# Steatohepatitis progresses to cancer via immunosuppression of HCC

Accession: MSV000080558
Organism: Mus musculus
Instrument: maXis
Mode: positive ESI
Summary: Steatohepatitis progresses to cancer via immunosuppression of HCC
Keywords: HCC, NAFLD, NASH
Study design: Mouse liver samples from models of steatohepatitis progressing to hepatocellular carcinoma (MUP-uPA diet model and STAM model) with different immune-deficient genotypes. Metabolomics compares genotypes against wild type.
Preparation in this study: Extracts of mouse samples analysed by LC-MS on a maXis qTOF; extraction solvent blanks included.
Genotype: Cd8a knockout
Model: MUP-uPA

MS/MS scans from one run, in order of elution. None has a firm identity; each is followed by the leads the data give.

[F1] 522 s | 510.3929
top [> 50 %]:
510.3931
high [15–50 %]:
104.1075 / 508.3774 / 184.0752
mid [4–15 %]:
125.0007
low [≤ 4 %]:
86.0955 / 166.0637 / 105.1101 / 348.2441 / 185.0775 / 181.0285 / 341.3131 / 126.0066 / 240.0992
C26H57NO6P+; most likely C26H56NO6P as [M+H]+. No structure assigned. Class: Glycerophospholipids. Estimated probability 0.98.
Assigned peaks: 86.0955 = C5H12N+; 104.1075 = C5H14NO+; 125.0007 = C2H6O4P+; 166.0637 = C5H13NO3P+; 510.3931 = C26H57NO6P+ (precursor)

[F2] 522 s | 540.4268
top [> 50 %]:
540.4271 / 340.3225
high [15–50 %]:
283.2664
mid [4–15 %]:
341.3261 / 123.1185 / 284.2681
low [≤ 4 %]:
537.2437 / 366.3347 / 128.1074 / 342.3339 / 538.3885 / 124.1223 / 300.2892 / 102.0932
C31H58NO6+; most likely C31H57NO6 as [M+H]+. No structure assigned. Class: Fatty Acyls. Estimated probability 0.79.
Assigned peaks: 123.1185 = C9H15+; 283.2664 = C18H35O2+; 340.3225 = C21H42NO2+; 540.4271 = C31H58NO6+ (precursor)
Candidates for C31H57NO6 [M+H]+, with the chance of each: CCCCCCCCCCCCCCCC(=O)OCCN1C(C)(C)CC(OC(=O)CCC(=O)O)CC1(C)C (in silico), p=0.23; not listed, p=0.77

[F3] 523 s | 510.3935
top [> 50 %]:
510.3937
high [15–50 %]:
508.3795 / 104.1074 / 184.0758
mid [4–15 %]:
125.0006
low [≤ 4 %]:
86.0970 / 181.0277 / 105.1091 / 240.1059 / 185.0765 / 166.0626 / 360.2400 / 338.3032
The ion is C26H57NO6P+.

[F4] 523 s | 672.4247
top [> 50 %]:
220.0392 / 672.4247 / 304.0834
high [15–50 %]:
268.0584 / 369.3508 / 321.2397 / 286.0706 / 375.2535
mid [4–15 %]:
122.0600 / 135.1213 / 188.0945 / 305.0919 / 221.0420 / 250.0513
Ion formula probably C35H63NO9P+. Estimated probability 0.66.
Assigned peaks: 122.0600 = C7H8NO+; 188.0945 = C8H14NO4+; 268.0584 = C8H15NO7P+; 369.3508 = C27H45+; 375.2535 = C23H35O4+; 672.4247 = C35H63NO9P+ (precursor)

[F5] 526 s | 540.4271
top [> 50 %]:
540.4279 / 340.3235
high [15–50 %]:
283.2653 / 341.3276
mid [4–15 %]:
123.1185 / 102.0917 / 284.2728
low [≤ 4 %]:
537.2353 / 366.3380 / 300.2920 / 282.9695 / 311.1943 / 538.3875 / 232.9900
C31H58NO6+; most likely C31H57NO6 as [M+H]+. No structure assigned. Class: Fatty Acyls. Estimated probability 0.79.
Assigned peaks: 102.0917 = C5H12NO+; 123.1185 = C9H15+; 283.2653 = C18H35O2+; 300.2920 = C18H38NO2+; 340.3235 = C21H42NO2+; 366.3380 = C23H44NO2+; 540.4279 = C31H58NO6+ (precursor)
Candidates for C31H57NO6 [M+H]+, with the chance of each: CCCCCCCCCCCCCCCC(=O)OCCN1C(C)(C)CC(OC(=O)CCC(=O)O)CC1(C)C (in silico), p=0.23; not listed, p=0.77

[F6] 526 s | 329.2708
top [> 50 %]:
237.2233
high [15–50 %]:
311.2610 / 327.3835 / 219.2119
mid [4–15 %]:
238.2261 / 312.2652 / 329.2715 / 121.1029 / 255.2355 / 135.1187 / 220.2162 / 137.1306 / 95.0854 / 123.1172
Probably MG 16:1, C19H36O4, as [M+H]+. Estimated probability 0.77.
Assigned peaks: 95.0854 = C7H11+; 121.1029 = C9H13+; 123.1172 = C9H15+; 135.1187 = C10H15+; 219.2119 = C16H27+; 237.2233 = C16H29O+ (C3H8O3 lost); 255.2355 = C16H31O2+ (C3H6O2 lost); 311.2610 = C19H35O3+ (H2O lost); 329.2715 = C19H37O4+ (precursor)

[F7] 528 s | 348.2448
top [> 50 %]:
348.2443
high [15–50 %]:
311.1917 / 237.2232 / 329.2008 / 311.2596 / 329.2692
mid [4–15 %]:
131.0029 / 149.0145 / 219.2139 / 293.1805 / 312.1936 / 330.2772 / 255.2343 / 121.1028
By mass alone: 121.1028 C9H13+. No confident formula. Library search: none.

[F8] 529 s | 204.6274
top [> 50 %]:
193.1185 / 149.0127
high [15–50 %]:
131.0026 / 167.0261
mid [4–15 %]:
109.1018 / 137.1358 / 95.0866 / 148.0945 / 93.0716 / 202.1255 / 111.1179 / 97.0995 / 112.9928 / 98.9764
No confident formula. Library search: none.

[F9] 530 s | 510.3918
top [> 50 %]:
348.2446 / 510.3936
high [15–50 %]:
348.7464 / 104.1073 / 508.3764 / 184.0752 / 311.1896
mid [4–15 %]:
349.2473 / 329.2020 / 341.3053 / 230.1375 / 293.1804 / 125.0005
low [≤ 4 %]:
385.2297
Tentatively the lipid LPC O-18:0 (C26H56NO6P, [M+H]+). Estimated probability 0.62.
Assigned peaks: 104.1073 = C5H14NO+; 125.0005 = C2H6O4P+; 341.3053 = C21H41O3+; 510.3936 = C26H57NO6P+ (precursor)

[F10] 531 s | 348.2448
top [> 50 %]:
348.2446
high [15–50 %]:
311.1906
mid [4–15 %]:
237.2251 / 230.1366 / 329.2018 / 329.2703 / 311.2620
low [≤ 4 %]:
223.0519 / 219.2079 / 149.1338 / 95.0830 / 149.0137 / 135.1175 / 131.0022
By mass alone: 149.1338 C11H17+. No confident formula. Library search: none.

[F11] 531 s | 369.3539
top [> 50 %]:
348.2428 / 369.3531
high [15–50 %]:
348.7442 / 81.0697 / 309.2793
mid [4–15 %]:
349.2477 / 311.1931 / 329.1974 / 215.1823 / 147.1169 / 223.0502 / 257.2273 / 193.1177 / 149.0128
The ion is C27H45+. A better scan would help confirm this. Some main peaks are unassigned, so the spectrum may be mixed.

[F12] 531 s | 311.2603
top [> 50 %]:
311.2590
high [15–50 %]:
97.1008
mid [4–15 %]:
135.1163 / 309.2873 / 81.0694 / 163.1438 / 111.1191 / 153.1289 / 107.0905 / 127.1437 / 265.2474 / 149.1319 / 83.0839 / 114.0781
The ion is C19H35O3+. A better scan would help confirm this.

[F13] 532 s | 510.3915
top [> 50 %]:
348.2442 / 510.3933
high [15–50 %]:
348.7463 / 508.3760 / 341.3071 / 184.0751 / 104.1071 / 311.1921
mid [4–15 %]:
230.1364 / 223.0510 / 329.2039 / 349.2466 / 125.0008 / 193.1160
Tentatively the lipid LPC O-18:0 (C26H56NO6P, [M+H]+). Estimated probability 0.61.
Assigned peaks: 104.1071 = C5H14NO+; 125.0008 = C2H6O4P+; 341.3071 = C21H41O3+; 510.3933 = C26H57NO6P+ (precursor)

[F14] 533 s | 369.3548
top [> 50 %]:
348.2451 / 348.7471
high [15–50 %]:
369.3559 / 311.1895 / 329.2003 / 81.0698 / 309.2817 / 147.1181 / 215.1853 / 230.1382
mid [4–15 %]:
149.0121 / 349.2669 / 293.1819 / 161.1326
Ion formula probably C27H45+. A better scan would help confirm this. Some main peaks are unassigned, so the spectrum may be mixed.

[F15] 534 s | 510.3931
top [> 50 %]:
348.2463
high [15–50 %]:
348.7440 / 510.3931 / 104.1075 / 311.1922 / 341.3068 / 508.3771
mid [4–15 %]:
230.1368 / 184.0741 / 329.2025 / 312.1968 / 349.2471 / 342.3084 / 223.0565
Tentatively the lipid LPC O-18:0 (C26H56NO6P, [M+H]+). Estimated probability 0.61.
Assigned peaks: 104.1075 = C5H14NO+; 184.0741 = C5H15NO4P+; 341.3068 = C21H41O3+; 510.3931 = C26H57NO6P+ (precursor)
